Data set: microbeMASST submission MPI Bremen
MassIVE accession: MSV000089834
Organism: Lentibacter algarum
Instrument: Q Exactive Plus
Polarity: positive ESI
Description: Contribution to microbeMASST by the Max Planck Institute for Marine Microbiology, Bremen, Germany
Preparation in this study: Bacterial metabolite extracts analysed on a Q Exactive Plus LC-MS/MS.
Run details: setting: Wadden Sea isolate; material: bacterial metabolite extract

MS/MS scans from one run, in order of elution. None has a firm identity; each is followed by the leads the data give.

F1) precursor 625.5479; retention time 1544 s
(60.045,36)
(70.065,277) (C4H8N+)
(81.070,30)
(83.086,43) (C6H11+)
(97.101,43) (C7H13+)
(106.050,108) (C3H8NO3+)
(109.101,30)
(115.086,1000) (C5H11N2O+)
(116.070,66) (C5H10NO2+)
(133.096,37)
(145.060,215) (C5H9N2O3+)
(159.075,28)
(223.205,58) (C15H27O+)
(237.220,214) (C16H29O+)
(252.232,30)
(266.247,102) (C17H32NO+)
(280.226,28)
(294.242,59) (C18H32NO2+)
(333.289,30)
(347.304,63)
(351.299,51) (C21H39N2O2+)
(365.314,144) (C22H41N2O2+)
(366.299,73) (C22H40NO3+)
(369.309,38)
(381.272,53)
(383.325,70) (C22H43N2O3+)
(399.283,30)
(513.348,39)
Best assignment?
C37H73N2O5+; most likely C37H72N2O5 as [M+H]+. No structure assigned. Likely class: Carboxylic acids and derivatives. (p = 0.96).
Candidates for C37H72N2O5 [M+H]+, with the chance of each: 0.15 Ornithine-containing lipid, CC(C)CCCCCCCCCCCC(=O)OC(CCCCCCCCCCCC(C)C)CC(=O)NC(CCCN)C(=O)O | 0.06 CCCCCCCCCCCCCCC(CC(=O)NC(CCCN)C(=O)O)OC(=O)CCCCCCCCCCCC(C)C (in silico) | 0.03 CCCCCCCCCCCCCCC(=O)OC(CCCCCCCCCCCCCC)CC(=O)NC(CCCN)C(=O)O (in silico) | 0.76 other

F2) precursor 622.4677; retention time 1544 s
(57.070,170) (C4H9+)
(67.054,55) (C5H7+)
(69.070,100) (C5H9+)
(71.086,139) (C5H11+)
(81.070,175) (C6H9+)
(83.086,176) (C6H11+)
(85.101,111) (C6H13+)
(95.086,235) (C7H11+)
(97.101,200) (C7H13+)
(109.101,228) (C8H13+)
(111.117,88) (C8H15+)
(123.116,153) (C9H15+)
(124.006,290) (C2H6NO3S+)
(135.116,60) (C10H15+)
(137.132,48) (C10H17+)
(145.060,46)
(152.037,70) (C4H10NO3S+)
(154.016,50) (C3H8NO4S+)
(184.072,126) (C9H12O4+•)
(211.205,56) (C14H27O+)
(250.252,245) (C17H32N+)
(332.224,945) (C17H34NO3S+)
(350.234,1000) (C17H36NO4S+)
(368.245,85) (C17H38NO5S+)
(481.424,902) (C30H57O4+)
(568.437,116) (C33H62NO4S+ (3 H2O lost))
(586.448,110) (C33H64NO5S+ (2 H2O lost))
(604.462,48) (C33H66NO6S+ (H2O lost))
Which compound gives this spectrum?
Tentative composition C33H68NO7S+. Another ion of the same compound would help confirm this. (p = 0.76)

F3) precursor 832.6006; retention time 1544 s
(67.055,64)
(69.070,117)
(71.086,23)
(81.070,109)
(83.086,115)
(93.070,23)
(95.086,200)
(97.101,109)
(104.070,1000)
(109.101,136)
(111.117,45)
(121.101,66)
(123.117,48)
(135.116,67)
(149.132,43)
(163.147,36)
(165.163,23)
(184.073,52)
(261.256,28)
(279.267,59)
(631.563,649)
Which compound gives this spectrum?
Fragments with one fitting formula: 135.116 C10H15+, 121.101 C9H13+, 109.101 C8H13+, 104.070 C4H10NO2+, 97.101 C7H13+, 95.086 C7H11+, 83.086 C6H11+, 81.070 C6H9+, 69.070 C5H9+, 67.055 C5H7+. No formula scored well. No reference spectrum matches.
